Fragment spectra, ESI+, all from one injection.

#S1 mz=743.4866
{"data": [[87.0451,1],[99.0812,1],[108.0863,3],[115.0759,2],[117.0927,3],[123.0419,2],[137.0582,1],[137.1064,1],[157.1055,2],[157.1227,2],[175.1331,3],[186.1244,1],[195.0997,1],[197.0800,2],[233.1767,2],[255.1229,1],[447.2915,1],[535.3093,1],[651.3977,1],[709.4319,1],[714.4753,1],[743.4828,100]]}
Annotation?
By mass alone: 117.0927 C6H13O2+, 87.0451 C4H7O2+. Observed at 504 s.

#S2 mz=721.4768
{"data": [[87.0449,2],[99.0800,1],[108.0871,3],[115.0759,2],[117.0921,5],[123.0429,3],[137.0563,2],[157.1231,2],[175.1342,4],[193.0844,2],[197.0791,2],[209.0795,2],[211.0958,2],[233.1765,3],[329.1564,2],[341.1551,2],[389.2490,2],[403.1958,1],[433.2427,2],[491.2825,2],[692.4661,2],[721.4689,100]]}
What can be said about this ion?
By mass alone: 117.0921 C6H13O2+, 87.0449 C4H7O2+. Observed at 505 s.

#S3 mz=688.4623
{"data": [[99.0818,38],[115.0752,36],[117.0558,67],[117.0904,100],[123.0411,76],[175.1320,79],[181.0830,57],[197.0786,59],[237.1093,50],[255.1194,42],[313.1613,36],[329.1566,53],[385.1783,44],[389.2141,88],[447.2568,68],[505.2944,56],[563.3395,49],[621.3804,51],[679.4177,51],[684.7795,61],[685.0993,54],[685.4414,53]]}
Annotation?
By mass alone: 117.0558 C5H9O3+, 99.0818 C6H11O+. Observed at 511 s.

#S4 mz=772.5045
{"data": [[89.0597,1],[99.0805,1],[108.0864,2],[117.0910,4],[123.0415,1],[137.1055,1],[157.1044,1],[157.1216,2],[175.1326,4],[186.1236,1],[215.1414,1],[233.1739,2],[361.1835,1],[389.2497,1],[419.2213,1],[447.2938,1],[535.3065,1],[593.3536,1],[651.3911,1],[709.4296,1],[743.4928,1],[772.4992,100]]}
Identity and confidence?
By mass alone: 89.0597 C4H9O2+. Observed at 514 s.

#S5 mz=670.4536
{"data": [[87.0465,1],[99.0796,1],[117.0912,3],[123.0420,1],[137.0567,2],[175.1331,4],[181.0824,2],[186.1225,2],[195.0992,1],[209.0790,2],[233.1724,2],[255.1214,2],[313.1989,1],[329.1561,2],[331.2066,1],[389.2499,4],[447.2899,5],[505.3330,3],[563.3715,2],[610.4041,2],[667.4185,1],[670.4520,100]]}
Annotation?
No annotation. Observed at 516 s.

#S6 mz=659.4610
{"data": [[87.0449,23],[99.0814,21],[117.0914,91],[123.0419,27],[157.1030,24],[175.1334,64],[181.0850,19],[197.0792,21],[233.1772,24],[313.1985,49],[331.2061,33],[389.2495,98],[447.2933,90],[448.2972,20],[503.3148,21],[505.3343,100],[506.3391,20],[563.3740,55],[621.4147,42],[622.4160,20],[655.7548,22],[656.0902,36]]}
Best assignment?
By mass alone: 157.1030 C12H13+, 99.0814 C6H11O+, 87.0449 C4H7O2+. Observed at 518 s.

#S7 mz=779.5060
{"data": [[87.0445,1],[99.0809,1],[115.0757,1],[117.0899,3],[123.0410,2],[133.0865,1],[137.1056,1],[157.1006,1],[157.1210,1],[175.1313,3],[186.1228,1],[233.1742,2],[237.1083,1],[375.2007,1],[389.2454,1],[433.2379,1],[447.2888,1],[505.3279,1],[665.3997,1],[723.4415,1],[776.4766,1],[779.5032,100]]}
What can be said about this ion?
Neutral losses: C4H8 to 723.4415. By mass alone: 87.0445 C4H7O2+. Observed at 526 s.

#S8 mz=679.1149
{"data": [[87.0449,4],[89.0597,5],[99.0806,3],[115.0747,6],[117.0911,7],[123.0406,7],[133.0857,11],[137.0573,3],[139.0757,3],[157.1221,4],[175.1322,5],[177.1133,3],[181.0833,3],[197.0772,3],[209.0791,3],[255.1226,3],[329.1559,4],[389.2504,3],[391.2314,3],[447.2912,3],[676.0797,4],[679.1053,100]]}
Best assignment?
By mass alone: 89.0597 C4H9O2+, 87.0449 C4H7O2+. Observed at 536 s.

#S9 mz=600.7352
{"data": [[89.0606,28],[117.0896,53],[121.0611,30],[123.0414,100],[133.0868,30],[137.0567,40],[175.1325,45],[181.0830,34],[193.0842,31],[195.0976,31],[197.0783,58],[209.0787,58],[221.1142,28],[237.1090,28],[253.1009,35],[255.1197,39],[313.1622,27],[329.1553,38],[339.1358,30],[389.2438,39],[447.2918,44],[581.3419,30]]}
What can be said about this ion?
By mass alone: 89.0606 C4H9O2+. Observed at 536 s.

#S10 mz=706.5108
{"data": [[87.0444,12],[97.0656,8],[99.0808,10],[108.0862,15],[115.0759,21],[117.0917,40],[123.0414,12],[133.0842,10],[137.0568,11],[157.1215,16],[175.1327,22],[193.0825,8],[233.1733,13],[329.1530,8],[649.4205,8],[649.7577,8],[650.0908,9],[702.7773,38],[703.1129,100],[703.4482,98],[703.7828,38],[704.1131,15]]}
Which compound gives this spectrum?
By mass alone: 97.0656 C6H9O+, 87.0444 C4H7O2+. Observed at 541 s.

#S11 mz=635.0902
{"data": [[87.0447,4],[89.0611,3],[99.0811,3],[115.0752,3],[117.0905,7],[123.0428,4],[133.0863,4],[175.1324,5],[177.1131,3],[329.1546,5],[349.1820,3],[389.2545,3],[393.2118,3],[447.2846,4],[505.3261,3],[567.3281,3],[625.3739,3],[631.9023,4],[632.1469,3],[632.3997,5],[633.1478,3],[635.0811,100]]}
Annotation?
By mass alone: 89.0611 C4H9O2+, 87.0447 C4H7O2+. Observed at 541 s.

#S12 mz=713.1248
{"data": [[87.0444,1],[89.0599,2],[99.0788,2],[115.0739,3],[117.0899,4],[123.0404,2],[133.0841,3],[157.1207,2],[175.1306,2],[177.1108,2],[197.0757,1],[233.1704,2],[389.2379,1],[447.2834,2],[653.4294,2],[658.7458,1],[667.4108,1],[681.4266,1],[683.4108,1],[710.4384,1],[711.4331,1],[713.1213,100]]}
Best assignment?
By mass alone: 89.0599 C4H9O2+, 87.0444 C4H7O2+. Observed at 544 s.

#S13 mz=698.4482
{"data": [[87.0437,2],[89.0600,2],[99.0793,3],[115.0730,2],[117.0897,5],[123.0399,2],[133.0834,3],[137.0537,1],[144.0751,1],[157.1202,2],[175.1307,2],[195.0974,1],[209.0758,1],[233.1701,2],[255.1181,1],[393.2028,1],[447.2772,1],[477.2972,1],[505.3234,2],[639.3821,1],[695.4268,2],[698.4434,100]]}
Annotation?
By mass alone: 89.0600 C4H9O2+, 87.0437 C4H7O2+. Observed at 545 s.

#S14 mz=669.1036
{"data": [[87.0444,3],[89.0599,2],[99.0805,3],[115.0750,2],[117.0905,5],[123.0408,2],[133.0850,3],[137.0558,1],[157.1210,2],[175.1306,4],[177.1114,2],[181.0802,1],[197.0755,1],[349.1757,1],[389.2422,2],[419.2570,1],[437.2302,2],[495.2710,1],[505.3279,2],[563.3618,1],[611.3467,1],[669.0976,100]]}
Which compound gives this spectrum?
By mass alone: 89.0599 C4H9O2+, 87.0444 C4H7O2+. Observed at 550 s.

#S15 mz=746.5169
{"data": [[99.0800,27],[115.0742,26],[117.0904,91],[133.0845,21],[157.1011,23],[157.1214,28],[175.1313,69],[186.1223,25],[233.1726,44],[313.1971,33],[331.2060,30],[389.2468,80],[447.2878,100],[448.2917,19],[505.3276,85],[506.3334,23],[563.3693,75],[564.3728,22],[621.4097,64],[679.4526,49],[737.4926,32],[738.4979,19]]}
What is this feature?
Not annotated. Observed at 550 s.

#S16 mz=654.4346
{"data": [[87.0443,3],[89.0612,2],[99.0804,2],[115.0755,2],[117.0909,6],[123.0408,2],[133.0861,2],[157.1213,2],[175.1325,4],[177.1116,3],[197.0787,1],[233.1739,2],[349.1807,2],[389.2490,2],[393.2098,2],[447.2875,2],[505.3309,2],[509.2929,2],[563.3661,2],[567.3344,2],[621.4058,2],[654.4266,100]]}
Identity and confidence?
By mass alone: 89.0612 C4H9O2+, 87.0443 C4H7O2+. Observed at 552 s.

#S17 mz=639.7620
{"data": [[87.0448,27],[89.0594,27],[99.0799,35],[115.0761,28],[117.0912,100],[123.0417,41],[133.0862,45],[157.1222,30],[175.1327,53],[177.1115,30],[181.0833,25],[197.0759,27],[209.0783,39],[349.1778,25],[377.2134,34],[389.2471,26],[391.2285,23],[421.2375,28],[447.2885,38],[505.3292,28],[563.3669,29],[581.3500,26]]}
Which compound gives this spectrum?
By mass alone: 89.0594 C4H9O2+, 87.0448 C4H7O2+. Observed at 552 s.

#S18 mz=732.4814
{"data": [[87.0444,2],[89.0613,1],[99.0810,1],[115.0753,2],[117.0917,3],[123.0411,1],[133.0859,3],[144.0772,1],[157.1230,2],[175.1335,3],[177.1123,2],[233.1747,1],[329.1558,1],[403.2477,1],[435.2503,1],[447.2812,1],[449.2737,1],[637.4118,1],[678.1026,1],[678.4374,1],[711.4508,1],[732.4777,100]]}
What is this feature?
By mass alone: 144.0772 C5H10N3O2+, 89.0613 C4H9O2+, 87.0444 C4H7O2+. Observed at 554 s.

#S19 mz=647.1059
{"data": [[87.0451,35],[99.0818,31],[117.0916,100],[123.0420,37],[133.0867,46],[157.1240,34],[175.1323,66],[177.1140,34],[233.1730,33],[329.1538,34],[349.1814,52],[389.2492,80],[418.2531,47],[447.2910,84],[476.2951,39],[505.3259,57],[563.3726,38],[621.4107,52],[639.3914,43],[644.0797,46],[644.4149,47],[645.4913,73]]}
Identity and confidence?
By mass alone: 157.1240 C9H17O2+, 99.0818 C6H11O+, 87.0451 C4H7O2+. Observed at 554 s.

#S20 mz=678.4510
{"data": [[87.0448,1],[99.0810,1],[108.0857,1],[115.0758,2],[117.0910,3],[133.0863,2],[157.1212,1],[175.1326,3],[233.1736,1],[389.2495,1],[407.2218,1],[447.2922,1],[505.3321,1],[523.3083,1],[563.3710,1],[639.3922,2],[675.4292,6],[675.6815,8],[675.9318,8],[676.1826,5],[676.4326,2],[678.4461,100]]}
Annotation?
By mass alone: 87.0448 C4H7O2+. Observed at 573 s.

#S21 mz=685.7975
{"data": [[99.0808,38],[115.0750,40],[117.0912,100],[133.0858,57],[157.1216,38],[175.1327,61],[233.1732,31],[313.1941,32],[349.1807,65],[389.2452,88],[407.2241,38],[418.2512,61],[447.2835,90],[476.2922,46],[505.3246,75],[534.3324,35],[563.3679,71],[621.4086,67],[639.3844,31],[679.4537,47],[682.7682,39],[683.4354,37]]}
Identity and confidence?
Not annotated. Observed at 573 s.

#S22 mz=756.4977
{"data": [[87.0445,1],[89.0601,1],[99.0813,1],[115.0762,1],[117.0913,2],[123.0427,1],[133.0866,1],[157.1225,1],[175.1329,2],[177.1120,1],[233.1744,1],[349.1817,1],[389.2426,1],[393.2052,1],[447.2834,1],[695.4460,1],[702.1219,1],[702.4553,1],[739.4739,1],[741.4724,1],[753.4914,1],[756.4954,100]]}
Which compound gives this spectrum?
Neutral losses: NH3 to 739.4739. By mass alone: 99.0813 C6H11O+, 89.0601 C4H9O2+, 87.0445 C4H7O2+. Observed at 575 s.

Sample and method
Organism: Mus musculus
Instrument: maXis
Preparation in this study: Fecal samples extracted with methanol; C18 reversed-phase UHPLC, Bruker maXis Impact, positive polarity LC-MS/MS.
Material: feces
Extract: methanol
Method: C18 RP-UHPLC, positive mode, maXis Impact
Title: SEED Mouse Fecal
Tags: mouse, fecal, SEED
